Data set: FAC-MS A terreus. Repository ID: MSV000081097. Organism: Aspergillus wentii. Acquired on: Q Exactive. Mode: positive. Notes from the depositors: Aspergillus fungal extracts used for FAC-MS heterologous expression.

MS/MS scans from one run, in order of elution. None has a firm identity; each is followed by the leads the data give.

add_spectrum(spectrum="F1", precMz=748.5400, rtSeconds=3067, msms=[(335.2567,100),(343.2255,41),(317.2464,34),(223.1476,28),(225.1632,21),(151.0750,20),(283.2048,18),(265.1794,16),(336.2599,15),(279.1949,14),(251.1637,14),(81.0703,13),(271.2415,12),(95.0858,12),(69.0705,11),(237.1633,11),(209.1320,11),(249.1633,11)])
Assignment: Fragments with one fitting formula: 95.0858 C7H11+.

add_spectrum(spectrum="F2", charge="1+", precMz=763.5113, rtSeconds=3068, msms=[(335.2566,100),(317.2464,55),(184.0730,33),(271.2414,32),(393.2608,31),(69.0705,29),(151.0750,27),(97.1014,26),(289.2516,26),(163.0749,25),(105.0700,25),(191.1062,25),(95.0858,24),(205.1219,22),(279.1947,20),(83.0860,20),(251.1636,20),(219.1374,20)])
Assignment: Fragments with one fitting formula: 105.0700 C8H9+, 97.1014 C7H13+, 95.0858 C7H11+.

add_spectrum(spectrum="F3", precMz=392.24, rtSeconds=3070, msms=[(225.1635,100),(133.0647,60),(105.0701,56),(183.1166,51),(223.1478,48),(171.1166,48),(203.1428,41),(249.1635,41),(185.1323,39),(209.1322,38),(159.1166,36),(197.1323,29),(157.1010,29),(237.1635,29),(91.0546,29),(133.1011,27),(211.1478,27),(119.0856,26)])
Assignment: Fragments with one fitting formula: 171.1166 C13H15+, 159.1166 C12H15+, 157.1010 C12H13+, 133.1011 C10H13+, 119.0856 C9H11+, 105.0701 C8H9+.

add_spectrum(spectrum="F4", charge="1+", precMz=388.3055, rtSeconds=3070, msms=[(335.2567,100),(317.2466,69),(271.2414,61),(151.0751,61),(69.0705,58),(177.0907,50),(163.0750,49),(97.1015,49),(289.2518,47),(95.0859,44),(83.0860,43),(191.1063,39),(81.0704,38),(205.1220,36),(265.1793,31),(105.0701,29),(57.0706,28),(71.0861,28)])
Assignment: Fragments with one fitting formula: 151.0751 C9H11O2+, 105.0701 C8H9+, 97.1015 C7H13+, 95.0859 C7H11+.

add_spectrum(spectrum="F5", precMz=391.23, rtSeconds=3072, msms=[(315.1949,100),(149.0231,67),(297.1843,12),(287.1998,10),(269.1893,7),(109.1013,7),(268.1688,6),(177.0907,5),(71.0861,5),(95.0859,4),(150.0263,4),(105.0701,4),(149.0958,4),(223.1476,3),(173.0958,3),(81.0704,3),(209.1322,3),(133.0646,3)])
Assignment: Fragments with one fitting formula: 109.1013 C8H13+.

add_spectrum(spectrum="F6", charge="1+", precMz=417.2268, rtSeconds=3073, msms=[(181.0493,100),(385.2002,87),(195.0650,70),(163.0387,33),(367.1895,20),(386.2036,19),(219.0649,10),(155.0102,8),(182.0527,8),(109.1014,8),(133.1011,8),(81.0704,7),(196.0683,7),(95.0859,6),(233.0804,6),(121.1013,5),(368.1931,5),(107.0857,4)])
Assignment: Fragments with one fitting formula: 133.1011 C10H13+, 109.1014 C8H13+.

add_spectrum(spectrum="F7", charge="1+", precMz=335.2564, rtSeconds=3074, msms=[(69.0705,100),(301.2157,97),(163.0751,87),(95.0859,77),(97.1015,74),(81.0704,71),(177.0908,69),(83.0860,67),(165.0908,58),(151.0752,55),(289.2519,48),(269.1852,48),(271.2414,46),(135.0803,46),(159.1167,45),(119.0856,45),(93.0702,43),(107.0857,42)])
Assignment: Fragments with one fitting formula: 165.0908 C10H13O2+, 159.1167 C12H15+, 151.0752 C9H11O2+, 135.0803 C9H11O+, 119.0856 C9H11+, 107.0857 C8H11+, 97.1015 C7H13+, 95.0859 C7H11+, 93.0702 C7H9+.

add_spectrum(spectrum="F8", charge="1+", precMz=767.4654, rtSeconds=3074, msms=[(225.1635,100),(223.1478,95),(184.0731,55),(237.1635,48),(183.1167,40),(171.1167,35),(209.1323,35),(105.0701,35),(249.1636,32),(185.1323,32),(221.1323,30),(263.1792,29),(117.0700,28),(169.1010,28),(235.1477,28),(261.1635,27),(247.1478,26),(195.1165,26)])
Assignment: Fragments with one fitting formula: 171.1167 C13H15+, 169.1010 C13H13+, 117.0700 C9H9+, 105.0701 C8H9+.

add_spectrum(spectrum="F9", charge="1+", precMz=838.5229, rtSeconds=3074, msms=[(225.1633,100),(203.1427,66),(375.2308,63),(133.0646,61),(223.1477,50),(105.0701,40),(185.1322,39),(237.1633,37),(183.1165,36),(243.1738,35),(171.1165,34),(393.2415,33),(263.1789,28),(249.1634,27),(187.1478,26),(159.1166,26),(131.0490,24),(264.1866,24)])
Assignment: Fragments with one fitting formula: 171.1165 C13H15+, 159.1166 C12H15+, 105.0701 C8H9+.

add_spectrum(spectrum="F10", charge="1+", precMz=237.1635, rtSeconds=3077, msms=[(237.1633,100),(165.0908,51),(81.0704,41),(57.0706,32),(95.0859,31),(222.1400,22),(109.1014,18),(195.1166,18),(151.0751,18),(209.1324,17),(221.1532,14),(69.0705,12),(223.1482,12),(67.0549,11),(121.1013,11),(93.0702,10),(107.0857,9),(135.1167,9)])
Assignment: Fragments with one fitting formula: 121.1013 C9H13+, 109.1014 C8H13+, 107.0857 C8H11+, 95.0859 C7H11+, 93.0702 C7H9+.

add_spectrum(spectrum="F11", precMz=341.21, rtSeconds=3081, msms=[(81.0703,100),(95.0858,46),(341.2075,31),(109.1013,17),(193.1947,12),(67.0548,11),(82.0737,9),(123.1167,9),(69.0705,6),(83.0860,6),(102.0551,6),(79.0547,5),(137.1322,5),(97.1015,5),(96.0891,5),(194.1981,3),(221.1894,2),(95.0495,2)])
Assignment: Fragments with one fitting formula: 123.1167 C9H15+, 109.1013 C8H13+, 102.0551 C4H8NO2+, 95.0858 C7H11+.

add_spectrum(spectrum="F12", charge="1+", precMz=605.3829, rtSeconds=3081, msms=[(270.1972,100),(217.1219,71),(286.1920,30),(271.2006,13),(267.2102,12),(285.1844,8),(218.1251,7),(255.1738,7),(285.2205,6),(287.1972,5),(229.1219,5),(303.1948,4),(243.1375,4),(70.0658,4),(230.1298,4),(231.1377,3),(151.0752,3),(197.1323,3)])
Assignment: Unknown.

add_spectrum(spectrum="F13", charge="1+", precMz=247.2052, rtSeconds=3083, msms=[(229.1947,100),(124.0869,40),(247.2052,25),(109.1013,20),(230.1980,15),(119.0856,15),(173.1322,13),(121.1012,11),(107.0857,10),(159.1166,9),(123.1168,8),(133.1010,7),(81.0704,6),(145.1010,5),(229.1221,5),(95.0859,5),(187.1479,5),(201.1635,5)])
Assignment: Fragments with one fitting formula: 173.1322 C13H17+, 159.1166 C12H15+, 145.1010 C11H13+, 133.1010 C10H13+, 123.1168 C9H15+, 121.1012 C9H13+, 119.0856 C9H11+, 109.1013 C8H13+, 107.0857 C8H11+.

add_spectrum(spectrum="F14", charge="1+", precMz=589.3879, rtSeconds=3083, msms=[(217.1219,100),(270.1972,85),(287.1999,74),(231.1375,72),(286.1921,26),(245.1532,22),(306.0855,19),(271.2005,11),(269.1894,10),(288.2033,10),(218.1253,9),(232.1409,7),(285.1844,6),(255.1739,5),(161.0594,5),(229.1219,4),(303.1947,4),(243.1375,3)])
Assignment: Unassigned.

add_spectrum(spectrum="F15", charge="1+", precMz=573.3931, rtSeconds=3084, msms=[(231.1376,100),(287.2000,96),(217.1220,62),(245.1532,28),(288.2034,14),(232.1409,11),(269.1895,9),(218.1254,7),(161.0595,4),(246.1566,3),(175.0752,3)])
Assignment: The ion at 287.2000 would be the monomer if this is a proton-bound dimer.
